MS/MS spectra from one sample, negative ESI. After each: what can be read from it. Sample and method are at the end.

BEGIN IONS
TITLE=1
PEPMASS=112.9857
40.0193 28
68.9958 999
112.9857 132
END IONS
[M-H]- of C2HF3O2, probably Trifluoroacetic acid, O=C(O)C(F)(F)F. Likely class: Carboxylic acids and derivatives. Confidence 0.82. It comes off at 5.5 min. Energy setting: 77.
Peaks: 68.9958 CF3- | 112.9857 C2F3O2- (precursor)
Candidates for C2HF3O2 [M-H]-, with the chance of each: Trifluoroacetic acid, O=C(O)C(F)(F)F: 82% | not listed: 18%

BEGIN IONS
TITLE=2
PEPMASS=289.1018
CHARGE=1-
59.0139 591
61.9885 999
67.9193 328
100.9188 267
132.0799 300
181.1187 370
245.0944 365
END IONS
Composition C15H17N2O2S-; not identified further. This ion alone may not settle the call. Some main peaks are unassigned, so the spectrum may be mixed. It comes off at 5.5 min. Energy setting: 77.

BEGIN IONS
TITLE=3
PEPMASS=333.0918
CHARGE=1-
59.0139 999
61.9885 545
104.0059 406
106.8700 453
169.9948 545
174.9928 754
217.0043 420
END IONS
Best ion formula, uncertain: C16H17N2O4S-. This scan alone may not settle the call. Confidence 0.76. It comes off at 5.5 min. Energy setting: 77.
Peaks: 59.0139 C2H3O2-

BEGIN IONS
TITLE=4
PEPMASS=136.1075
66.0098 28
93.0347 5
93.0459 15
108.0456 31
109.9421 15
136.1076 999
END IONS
No formula scored well. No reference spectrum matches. It comes off at 5.5 min. Energy setting: 77.

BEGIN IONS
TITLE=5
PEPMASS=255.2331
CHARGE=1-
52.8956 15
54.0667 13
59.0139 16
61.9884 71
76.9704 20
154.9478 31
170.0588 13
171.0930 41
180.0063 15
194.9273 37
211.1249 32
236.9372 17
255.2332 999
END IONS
Composition C16H31O2-; not identified further. It comes off at 5.5 min. Energy setting: 77.

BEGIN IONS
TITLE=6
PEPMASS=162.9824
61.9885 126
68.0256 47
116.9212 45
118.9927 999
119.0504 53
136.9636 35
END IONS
Best ion formula, uncertain: C3F5O2-. Confidence 0.87. It comes off at 5.5 min. Energy setting: 77.
Peaks: 118.9927 C2F5-

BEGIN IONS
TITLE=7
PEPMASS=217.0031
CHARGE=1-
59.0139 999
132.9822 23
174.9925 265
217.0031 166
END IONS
Mass differences fit C2H2O to 174.9925. Low-mass fragments fit 59.0139 C2H3O2-. Ranked ion formulas (unconfirmed): C4H11O6P2- (60% of fragment height). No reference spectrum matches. It comes off at 5.5 min. Energy setting: 77.

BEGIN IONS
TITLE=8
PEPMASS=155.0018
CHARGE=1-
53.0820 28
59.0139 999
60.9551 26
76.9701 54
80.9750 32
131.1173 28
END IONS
Best ion formula, uncertain: C3H7O5S-. This scan alone may not settle the call. Confidence 0.82. It comes off at 5.5 min. Energy setting: 77.
Peaks: 59.0139 C2H3O2- | 76.9701 CHO2S-

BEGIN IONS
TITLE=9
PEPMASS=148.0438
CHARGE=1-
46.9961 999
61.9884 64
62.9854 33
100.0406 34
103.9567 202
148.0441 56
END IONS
No formula scored well. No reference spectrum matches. It comes off at 5.5 min. Energy setting: 77.

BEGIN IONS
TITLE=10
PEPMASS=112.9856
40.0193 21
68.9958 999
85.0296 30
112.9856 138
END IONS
[M-H]- of C2HF3O2, probably Trifluoroacetic acid, O=C(O)C(F)(F)F. Confidence 0.82. It comes off at 5.5 min. Energy setting: 77.
Peaks: 68.9958 CF3- | 112.9856 C2F3O2- (precursor)
Candidates for C2HF3O2 [M-H]-, with the chance of each: Trifluoroacetic acid, O=C(O)C(F)(F)F: 82% | not listed: 18%

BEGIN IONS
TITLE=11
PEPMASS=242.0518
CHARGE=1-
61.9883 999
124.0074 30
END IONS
Best ion formula, uncertain: C6H12NO9-. This scan alone may not settle the call. Confidence 0.80. It comes off at 5.5 min. Energy setting: 77.

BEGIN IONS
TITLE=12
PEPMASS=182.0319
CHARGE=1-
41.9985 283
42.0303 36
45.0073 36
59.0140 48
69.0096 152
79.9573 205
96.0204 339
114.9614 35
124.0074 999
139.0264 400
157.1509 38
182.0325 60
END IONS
Best ion formula, uncertain: C5H4N5O3-. Some main peaks are unassigned, so the spectrum may be mixed. It comes off at 5.6 min. Energy setting: 77.

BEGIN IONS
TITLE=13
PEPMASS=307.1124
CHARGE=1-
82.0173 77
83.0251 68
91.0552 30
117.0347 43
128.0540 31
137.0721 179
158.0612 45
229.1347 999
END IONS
[M-H]- of C15H20N2O3S, probably benzylpenilloic acid, CC1(C)SC(CNC(=O)Cc2ccccc2)NC1C(=O)O. Confidence 0.73. It comes off at 5.6 min. Energy setting: 77.
Peaks: 83.0251 C3H3N2O- | 117.0347 C8H5O- from *C(=O)Cc1ccccc1 | 137.0721 C7H9N2O- | 158.0612 C10H8NO- | 229.1347 C14H17N2O-
Candidates for C15H20N2O3S [M-H]-, with the chance of each: benzylpenilloic acid, CC1(C)SC(CNC(=O)Cc2ccccc2)NC1C(=O)O: 73% | not listed: 27%

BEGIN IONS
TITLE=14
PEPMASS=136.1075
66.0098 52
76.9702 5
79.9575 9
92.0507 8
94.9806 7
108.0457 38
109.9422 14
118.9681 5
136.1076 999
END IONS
No formula scored well. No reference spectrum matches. It comes off at 5.6 min. Energy setting: 77.

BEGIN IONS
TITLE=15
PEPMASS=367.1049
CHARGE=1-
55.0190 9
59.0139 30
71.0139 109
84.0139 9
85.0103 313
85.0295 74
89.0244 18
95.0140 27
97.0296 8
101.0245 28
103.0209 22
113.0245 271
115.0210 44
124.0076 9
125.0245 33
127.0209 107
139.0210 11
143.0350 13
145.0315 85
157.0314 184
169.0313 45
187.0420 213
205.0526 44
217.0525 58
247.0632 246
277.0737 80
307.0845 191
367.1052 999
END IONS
Mass differences fit C2H4O2 to 307.0845, C6H10O5 to 205.0526, C6H12O6 to 187.0420. Low-mass fragments fit 125.0245 C6H5O3-, 113.0245 C5H5O3-, 101.0245 C4H5O3-, 95.0140 C5H3O2-, 89.0244 C3H5O3-, 85.0295 C4H5O2-, 71.0139 C3H3O2-, 59.0139 C2H3O2-. Commonly read as 113.0245 (hexuronic acid or hexose fragment), though other structures fit. No formula scored well. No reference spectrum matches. It comes off at 5.6 min. Energy setting: 77.

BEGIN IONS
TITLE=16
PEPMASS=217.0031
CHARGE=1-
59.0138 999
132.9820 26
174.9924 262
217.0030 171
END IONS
Low-mass fragments fit 59.0138 C2H3O2-. Ranked ion formulas (unconfirmed): C4H11O6P2- (52% of fragment height). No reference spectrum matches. The spectrum may be mixed. It comes off at 5.6 min. Energy setting: 77.

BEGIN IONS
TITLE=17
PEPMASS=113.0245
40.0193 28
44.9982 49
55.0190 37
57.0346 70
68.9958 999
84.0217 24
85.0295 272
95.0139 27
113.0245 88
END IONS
Likely formula C5H6O3 ([M-H]-, ion C5H5O3-). Some main peaks are unassigned, so the spectrum may be mixed. The spectrum may be mixed. It comes off at 5.6 min. Energy setting: 77.

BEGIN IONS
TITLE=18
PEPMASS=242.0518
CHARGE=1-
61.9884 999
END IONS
Best ion formula, uncertain: C6H12NO9-. This scan alone may not settle the call. Confidence 0.80. It comes off at 5.6 min. Energy setting: 77.

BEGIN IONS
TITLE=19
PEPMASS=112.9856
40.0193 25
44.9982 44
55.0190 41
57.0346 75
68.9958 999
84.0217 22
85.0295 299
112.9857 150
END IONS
Tentatively Trifluoroacetic acid, O=C(O)C(F)(F)F or a related isomer (C2HF3O2, [M-H]-). Confidence 0.52. It comes off at 5.6 min. Energy setting: 77.
Peaks: 68.9958 CF3- | 112.9857 C2F3O2- (precursor)
Candidates for C2HF3O2 [M-H]-, with the chance of each: Trifluoroacetic acid, O=C(O)C(F)(F)F: 47% | not listed: 53%

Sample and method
Sample origin: Mus musculus
MS platform: Thermo orbitrap exploris 240
Study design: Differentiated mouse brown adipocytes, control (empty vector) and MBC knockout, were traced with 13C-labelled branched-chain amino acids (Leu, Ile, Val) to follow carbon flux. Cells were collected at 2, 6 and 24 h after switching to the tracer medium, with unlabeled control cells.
This injection: genotype: MBC knockout; time: 24 h; treatment: 13C-labelled BCAA (Leu, Ile, Val) tracer; material: differentiated brown adipocytes; chromatography: HILIC; ACQUITY UPLC BEH Amide (100 × 2.1mm, 1.7um)
Title: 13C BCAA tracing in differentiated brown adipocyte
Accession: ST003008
